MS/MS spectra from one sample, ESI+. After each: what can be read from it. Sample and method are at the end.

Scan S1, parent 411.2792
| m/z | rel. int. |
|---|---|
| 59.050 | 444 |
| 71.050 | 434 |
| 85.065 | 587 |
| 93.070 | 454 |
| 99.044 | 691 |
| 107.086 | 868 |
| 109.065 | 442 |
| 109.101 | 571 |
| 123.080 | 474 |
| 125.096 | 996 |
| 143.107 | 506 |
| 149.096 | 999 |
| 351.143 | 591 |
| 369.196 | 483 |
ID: Low-mass fragments fit 109.101 C8H13+, 107.086 C8H11+, 93.070 C7H9+, 71.050 C4H7O+, 59.050 C3H7O+. RT 176 s.

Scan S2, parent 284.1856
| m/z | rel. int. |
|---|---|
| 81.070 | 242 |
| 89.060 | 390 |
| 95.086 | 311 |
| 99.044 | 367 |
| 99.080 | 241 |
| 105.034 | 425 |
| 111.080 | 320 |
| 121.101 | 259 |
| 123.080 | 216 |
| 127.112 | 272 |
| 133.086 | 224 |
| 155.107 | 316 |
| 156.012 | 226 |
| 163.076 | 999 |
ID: Ion formula probably C15H26NO4+. (p = 0.84). RT 176 s.
Ranked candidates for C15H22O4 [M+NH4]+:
  4,8-Dihydroxyeudesm-7(11)-en-12,8-olide, CC1=C2CC3C(C)(O)CCCC3(C)CC2(O)OC1=O (0.20)
  something else (0.80)
Annotated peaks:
  m/z 81.070 C6H9+
  m/z 95.086 C7H11+ (loss of C8H15NO4)
  m/z 99.044 C5H7O2+ (loss of C10H19NO2)
  m/z 99.080 C6H11O+ (loss of C9H15NO3)
  m/z 105.034 C7H5O+ (loss of C8H21NO3)
  m/z 111.080 C7H11O+ (loss of C8H15NO3)
  m/z 121.101 C9H13+ (loss of C6H13NO4)
  m/z 123.080 C8H11O+ (loss of C7H15NO3)
  m/z 127.112 C8H15O+ (loss of C7H11NO3)
  m/z 155.107 C9H15O2+ (loss of C6H11NO2)

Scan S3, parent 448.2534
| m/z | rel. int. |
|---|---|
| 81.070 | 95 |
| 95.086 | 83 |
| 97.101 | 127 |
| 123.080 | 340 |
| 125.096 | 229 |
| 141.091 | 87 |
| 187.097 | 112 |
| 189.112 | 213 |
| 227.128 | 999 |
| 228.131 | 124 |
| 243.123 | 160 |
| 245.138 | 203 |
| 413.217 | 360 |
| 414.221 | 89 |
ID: Ion formula probably C21H38NO9+. RT 176 s.
Annotated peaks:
  m/z 81.070 C6H9+
  m/z 95.086 C7H11+
  m/z 97.101 C7H13+
  m/z 123.080 C8H11O+
  m/z 125.096 C8H13O+
  m/z 141.091 C8H13O2+
  m/z 187.097 C9H15O4+
  m/z 189.112 C9H17O4+
  m/z 227.128 C12H19O4+
  m/z 243.123 C12H19O5+
  m/z 245.138 C12H21O5+
  m/z 413.217 C21H33O8+ (loss of H2O + NH3)

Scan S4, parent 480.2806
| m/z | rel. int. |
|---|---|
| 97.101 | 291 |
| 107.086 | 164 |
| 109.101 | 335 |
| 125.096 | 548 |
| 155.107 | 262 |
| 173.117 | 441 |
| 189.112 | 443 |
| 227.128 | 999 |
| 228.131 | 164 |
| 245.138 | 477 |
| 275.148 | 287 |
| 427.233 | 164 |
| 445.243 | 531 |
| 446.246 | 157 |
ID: Ion formula probably C22H42NO10+. RT 177 s.
Annotated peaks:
  m/z 97.101 C7H13+
  m/z 107.086 C8H11+
  m/z 109.101 C8H13+
  m/z 125.096 C8H13O+
  m/z 155.107 C9H15O2+
  m/z 173.117 C9H17O3+
  m/z 189.112 C9H17O4+
  m/z 227.128 C12H19O4+
  m/z 245.138 C12H21O5+
  m/z 275.148 C13H23O6+
  m/z 427.233 C22H35O8+ (loss of 2 H2O + NH3)
  m/z 445.243 C22H37O9+ (loss of H2O + NH3)

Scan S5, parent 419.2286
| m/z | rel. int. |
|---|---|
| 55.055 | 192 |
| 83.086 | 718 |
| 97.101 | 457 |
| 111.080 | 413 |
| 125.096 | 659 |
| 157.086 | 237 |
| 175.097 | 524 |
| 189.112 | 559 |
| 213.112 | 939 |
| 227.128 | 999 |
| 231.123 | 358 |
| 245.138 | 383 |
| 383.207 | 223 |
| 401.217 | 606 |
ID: Ion formula probably C20H35O9+. RT 177 s.
Annotated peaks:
  m/z 55.055 C4H7+
  m/z 83.086 C6H11+
  m/z 97.101 C7H13+
  m/z 111.080 C7H11O+
  m/z 125.096 C8H13O+
  m/z 157.086 C8H13O3+
  m/z 175.097 C8H15O4+
  m/z 189.112 C9H17O4+
  m/z 213.112 C11H17O4+
  m/z 227.128 C12H19O4+ (loss of C8H16O5)
  m/z 231.123 C11H19O5+ (loss of C9H16O4)
  m/z 245.138 C12H21O5+ (loss of C8H14O4)
  m/z 383.207 C20H31O7+ (loss of 2 H2O)
  m/z 401.217 C20H33O8+ (loss of H2O)

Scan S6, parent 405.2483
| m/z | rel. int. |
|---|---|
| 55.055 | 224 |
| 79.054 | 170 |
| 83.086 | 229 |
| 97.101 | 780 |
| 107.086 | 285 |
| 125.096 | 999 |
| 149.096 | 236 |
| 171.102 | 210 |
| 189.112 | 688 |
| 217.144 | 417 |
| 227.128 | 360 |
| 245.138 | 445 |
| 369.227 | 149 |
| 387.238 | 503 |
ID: Ion formula probably C20H37O8+. RT 177 s.
Annotated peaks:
  m/z 55.055 C4H7+
  m/z 79.054 C6H7+
  m/z 83.086 C6H11+
  m/z 97.101 C7H13+
  m/z 107.086 C8H11+
  m/z 125.096 C8H13O+
  m/z 149.096 C10H13O+
  m/z 171.102 C9H15O3+
  m/z 189.112 C9H17O4+
  m/z 217.144 C11H21O4+ (loss of C9H16O4)
  m/z 227.128 C12H19O4+ (loss of C8H18O4)
  m/z 245.138 C12H21O5+ (loss of C8H16O3)
  m/z 369.227 C20H33O6+ (loss of 2 H2O)
  m/z 387.238 C20H35O7+ (loss of H2O)

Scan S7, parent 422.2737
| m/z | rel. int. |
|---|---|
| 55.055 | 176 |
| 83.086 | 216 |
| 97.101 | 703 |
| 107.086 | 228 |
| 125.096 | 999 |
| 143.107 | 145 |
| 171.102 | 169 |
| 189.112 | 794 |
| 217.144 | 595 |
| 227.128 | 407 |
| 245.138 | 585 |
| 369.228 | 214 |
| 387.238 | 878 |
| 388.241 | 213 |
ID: Ion formula probably C20H40NO8+. RT 177 s.
Annotated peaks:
  m/z 55.055 C4H7+
  m/z 83.086 C6H11+
  m/z 97.101 C7H13+
  m/z 107.086 C8H11+
  m/z 125.096 C8H13O+
  m/z 143.107 C8H15O2+
  m/z 171.102 C9H15O3+
  m/z 189.112 C9H17O4+
  m/z 217.144 C11H21O4+
  m/z 227.128 C12H19O4+ (loss of C8H21NO4)
  m/z 245.138 C12H21O5+ (loss of C8H19NO3)
  m/z 369.228 C20H33O6+ (loss of 2 H2O + NH3)
  m/z 387.238 C20H35O7+ (loss of H2O + NH3)

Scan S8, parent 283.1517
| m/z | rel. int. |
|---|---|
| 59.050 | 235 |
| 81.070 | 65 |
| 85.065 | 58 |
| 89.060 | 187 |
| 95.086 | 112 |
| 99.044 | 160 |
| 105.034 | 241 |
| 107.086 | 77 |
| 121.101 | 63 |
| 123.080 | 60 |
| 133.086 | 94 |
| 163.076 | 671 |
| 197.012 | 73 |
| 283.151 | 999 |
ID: Low-mass fragments fit 121.101 C9H13+, 107.086 C8H11+, 95.086 C7H11+, 89.060 C4H9O2+, 85.065 C5H9O+, 81.070 C6H9+, 59.050 C3H7O+. Often a marker: 89.060 (polyethylene glycol unit); isomers are possible. Tentative formulas, best first: C13H24NaO5+ (92% of fragment height). RT 178 s.

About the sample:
Sample origin: Homo sapiens
Acquired on: Q Exactive
Extract: ethanol-water (9:1)
Time: day 1
Material: oral cavity swab
Method: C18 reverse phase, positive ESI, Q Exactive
